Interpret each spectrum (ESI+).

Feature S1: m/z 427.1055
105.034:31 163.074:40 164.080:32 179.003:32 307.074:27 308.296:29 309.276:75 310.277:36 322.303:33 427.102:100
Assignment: Not annotated. It comes off at 6.3 min.

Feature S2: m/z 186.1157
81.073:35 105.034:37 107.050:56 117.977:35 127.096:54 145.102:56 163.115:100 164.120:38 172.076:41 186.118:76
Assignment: Unknown. It comes off at 3.0 min.

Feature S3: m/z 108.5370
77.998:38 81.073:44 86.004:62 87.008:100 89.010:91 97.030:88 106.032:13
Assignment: No annotation. It comes off at 3.7 min.

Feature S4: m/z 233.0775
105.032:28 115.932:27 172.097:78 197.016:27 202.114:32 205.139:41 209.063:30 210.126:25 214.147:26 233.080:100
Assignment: Tentative composition C11H14NaO4+. Another ion of the same compound would help confirm this. Much of the strong signal is not assigned to this ion. It comes off at 5.3 min.

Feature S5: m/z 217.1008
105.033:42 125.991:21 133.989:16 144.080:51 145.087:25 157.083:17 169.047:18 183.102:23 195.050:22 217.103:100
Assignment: Not annotated. It comes off at 2.3 min.

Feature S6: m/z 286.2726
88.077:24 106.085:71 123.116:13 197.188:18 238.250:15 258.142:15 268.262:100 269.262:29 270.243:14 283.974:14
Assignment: Composition C17H36NO2+; not identified further. A better scan would help confirm this. (p = 0.95). It comes off at 5.3 min.
Peaks:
  270.243 C16H32NO2+ (loss of CH4)
  268.262 C17H34NO+ (loss of H2O)
  123.116 C9H15+
  106.085 C4H12NO2+
  88.077 C4H10NO+

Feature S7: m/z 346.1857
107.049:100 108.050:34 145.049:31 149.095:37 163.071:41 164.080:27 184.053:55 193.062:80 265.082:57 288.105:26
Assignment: Tentative composition C16H28NO7+. Another ion of the same compound would help confirm this. Much of the strong signal is not assigned to this ion. It comes off at 2.7 min.

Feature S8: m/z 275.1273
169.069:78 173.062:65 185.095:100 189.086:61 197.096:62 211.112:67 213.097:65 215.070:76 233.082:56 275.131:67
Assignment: Tentative composition C16H19O4+. Much of the strong signal is not assigned to this ion. It comes off at 2.7 min.

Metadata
Source: Homo sapiens
Acquired on: maXis (Bruker Daltonics maXis series)
Preparation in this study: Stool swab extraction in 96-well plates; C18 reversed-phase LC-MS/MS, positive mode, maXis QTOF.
Material: human stool
Data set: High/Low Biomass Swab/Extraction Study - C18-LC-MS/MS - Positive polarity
Tags: HighBiomass, LowBiomass
MassIVE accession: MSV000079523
